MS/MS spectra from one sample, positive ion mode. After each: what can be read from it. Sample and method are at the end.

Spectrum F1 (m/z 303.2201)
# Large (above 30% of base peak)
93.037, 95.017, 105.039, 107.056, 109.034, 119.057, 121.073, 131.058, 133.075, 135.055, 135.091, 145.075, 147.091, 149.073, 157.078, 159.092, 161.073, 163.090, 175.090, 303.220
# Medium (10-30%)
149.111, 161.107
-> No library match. No formula scored well. Elutes at 3.7 min.

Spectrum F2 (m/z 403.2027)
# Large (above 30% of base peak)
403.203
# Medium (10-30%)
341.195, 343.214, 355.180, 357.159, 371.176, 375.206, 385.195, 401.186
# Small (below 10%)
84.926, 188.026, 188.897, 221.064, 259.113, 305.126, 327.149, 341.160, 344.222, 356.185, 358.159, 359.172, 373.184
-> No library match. No formula scored well. Precursor loses CO to 375.206, CH4O to 371.176, C2H6O to 357.159. Elutes at 3.6 min.

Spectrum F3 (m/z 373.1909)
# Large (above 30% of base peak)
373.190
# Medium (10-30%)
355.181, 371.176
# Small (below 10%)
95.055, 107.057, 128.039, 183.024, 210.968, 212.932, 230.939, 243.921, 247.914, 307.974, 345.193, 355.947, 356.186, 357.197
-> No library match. Candidate ion formulas, none certain: C24H25N2O2+ 0.59. The first would be C24H24N2O2 as [M+H]+. Precursor loses H2O to 355.181. Elutes at 3.1 min.

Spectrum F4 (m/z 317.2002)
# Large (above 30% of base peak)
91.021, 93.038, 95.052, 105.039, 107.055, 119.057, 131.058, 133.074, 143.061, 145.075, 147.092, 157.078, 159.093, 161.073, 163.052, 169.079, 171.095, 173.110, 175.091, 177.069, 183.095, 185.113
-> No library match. No formula scored well. By mass alone: 143.061 C9H7N2+. Elutes at 3.4 min.

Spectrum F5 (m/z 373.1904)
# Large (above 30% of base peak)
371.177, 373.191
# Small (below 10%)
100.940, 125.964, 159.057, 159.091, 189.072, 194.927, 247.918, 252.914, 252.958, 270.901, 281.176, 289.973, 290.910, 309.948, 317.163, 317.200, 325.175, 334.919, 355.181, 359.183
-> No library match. Candidate ion formulas, none certain: C24H25N2O2+ 0.12. Elutes at 2.8 min.

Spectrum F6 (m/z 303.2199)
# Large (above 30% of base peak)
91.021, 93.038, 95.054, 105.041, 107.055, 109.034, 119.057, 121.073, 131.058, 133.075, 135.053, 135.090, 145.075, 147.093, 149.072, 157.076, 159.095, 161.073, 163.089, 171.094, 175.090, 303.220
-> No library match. No formula scored well. By mass alone: 157.076 C10H9N2+. Elutes at 2.5 min.

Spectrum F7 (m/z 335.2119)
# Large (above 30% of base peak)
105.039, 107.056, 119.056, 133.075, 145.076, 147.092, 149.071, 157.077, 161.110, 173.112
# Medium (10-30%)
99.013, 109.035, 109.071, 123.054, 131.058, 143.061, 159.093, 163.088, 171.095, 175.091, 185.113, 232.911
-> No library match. No formula scored well. By mass alone: 147.092 C9H11N2+, 145.076 C9H9N2+. Elutes at 4.2 min.

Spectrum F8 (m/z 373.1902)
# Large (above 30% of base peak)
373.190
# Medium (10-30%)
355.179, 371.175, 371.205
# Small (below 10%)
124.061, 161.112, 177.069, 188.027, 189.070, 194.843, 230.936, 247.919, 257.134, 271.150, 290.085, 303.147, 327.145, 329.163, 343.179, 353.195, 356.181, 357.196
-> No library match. No formula scored well. Precursor loses H2O to 355.179, CH2O to 343.179. Elutes at 4.2 min.

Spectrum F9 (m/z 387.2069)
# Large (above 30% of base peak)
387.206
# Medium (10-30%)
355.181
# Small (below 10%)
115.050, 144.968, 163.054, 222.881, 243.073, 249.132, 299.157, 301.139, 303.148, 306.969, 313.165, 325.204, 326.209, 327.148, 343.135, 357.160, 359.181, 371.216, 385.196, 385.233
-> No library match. Candidate ion formulas, none certain: C25H27N2O2+ 0.15. Elutes at 4.1 min.

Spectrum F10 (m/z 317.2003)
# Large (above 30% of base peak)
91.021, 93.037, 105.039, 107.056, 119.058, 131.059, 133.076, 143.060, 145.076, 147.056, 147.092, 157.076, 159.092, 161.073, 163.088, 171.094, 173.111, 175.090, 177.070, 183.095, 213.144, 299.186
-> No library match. No formula scored well. By mass alone: 157.076 C10H9N2+, 147.092 C9H11N2+, 145.076 C9H9N2+, 143.060 C9H7N2+, 133.076 C8H9N2+. Elutes at 2.8 min.

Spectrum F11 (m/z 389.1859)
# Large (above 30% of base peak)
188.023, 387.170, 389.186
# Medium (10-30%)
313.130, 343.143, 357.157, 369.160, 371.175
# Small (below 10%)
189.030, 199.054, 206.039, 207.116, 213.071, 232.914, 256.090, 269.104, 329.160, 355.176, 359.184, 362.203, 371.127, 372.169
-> Tentative composition C24H25N2O3+. A better scan would help confirm this. Elutes at 2.3 min.

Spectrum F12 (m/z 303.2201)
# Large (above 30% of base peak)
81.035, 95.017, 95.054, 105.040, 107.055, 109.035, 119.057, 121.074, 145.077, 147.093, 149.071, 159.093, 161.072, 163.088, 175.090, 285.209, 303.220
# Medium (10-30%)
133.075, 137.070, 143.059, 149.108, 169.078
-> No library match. No formula scored well. Precursor loses H2O to 285.209. By mass alone: 149.108 C9H13N2+, 145.077 C9H9N2+. Elutes at 3.1 min.

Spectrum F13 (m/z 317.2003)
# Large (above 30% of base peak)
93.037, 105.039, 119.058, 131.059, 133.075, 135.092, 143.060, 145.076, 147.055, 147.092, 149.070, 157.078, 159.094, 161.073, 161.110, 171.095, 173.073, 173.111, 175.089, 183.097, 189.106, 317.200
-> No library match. No formula scored well. By mass alone: 147.092 C9H11N2+, 145.076 C9H9N2+, 135.092 C8H11N2+. Elutes at 4.0 min.

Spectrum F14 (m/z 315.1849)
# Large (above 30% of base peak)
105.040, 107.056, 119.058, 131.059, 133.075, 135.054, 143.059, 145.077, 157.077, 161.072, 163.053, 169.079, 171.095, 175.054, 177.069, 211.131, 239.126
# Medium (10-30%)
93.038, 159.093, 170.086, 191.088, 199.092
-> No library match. No formula scored well. Elutes at 2.3 min.

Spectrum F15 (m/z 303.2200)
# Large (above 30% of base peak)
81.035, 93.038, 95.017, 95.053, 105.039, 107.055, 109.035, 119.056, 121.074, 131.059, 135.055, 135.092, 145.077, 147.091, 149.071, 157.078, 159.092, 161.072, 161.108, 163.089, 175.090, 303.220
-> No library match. No formula scored well. Elutes at 1.9 min.

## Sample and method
MS platform: maXis
Preparation in this study: Dried coral extracted with dichloromethane-methanol (1:1); reverse phase C18 LC, ESI positive, maXis QTOF; technical replicates and duplicate injections; internal standard added.
Run details: method: C18 reverse phase, ESI positive, maXis; run type: standard; material: cembrane diterpene reference compounds; extract: dichloromethane-methanol (1:1)
Study: Sarcophyton coral samples from Palau
Accession: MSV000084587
